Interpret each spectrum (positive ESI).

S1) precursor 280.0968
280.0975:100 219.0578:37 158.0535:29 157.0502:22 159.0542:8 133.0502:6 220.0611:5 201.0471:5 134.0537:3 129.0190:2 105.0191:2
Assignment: Tentative composition C18H16OP+. What was isolated is the M+1 isotope of that ion. Eluted at 0.0 min.

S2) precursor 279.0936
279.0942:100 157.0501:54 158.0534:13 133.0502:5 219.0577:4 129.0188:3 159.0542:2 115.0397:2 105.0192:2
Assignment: Tentative composition C18H16OP+. Eluted at 0.2 min.

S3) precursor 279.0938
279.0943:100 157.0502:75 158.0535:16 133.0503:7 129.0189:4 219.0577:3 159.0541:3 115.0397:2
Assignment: Tentative composition C18H16OP+. Eluted at 0.8 min.

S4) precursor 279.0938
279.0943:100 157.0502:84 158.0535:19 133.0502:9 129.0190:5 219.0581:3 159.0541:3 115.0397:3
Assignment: Tentative composition C18H16OP+. Some main peaks are unassigned, so the spectrum may be mixed. Eluted at 1.2 min.

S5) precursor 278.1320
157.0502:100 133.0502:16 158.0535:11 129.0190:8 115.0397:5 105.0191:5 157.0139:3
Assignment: Tentative composition C12H21O7+. What was isolated is the M+1 isotope of that ion. Eluted at 1.3 min.

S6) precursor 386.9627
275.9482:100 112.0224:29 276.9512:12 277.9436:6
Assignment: Likely inorganic or metal-containing ion. Eluted at 1.5 min.

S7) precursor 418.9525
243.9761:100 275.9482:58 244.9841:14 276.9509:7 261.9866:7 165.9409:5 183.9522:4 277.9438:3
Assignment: Likely inorganic or metal-containing ion. Eluted at 1.5 min.

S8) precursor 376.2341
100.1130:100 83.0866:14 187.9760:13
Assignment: Small ions: 100.1130 C6H14N+. Tentative formulas, best first: C18H34NO7+ 0.25. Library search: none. Eluted at 1.5 min.

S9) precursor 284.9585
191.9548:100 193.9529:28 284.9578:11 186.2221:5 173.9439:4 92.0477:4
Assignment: Likely inorganic or metal-containing ion. Eluted at 1.5 min.

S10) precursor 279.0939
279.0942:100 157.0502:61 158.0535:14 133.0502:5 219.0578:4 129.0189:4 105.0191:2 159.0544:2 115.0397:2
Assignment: Tentative composition C18H16OP+. Eluted at 1.5 min.

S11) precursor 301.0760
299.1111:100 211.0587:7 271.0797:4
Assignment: Tentative composition C18H15NaOP+. This ion alone may not settle the call. Some main peaks are unassigned, so the spectrum may be mixed. Eluted at 1.5 min.

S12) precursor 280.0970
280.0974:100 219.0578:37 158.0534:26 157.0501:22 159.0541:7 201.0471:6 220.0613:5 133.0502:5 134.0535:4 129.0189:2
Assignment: Tentative composition C18H16OP+. What was isolated is the M+1 isotope of that ion. Eluted at 1.5 min.

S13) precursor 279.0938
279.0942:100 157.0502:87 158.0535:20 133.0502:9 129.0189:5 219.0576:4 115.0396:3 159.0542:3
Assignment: Tentative composition C18H16OP+. Some main peaks are unassigned, so the spectrum may be mixed. Eluted at 2.1 min.

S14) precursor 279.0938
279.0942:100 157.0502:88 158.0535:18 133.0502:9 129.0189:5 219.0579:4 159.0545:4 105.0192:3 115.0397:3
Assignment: Tentative composition C18H16OP+. Some main peaks are unassigned, so the spectrum may be mixed. Eluted at 2.8 min.

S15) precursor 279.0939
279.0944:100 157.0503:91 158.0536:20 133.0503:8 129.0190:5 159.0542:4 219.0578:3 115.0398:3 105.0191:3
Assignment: Tentative composition C18H16OP+. Some main peaks are unassigned, so the spectrum may be mixed. Eluted at 3.5 min.

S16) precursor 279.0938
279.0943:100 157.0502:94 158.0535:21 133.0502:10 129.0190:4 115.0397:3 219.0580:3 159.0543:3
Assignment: Tentative composition C18H16OP+. Some main peaks are unassigned, so the spectrum may be mixed. Eluted at 3.9 min.

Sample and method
Organism: Homo sapiens
Mass spectrometer: Q Exactive
This injection: material: cultured cells
Project: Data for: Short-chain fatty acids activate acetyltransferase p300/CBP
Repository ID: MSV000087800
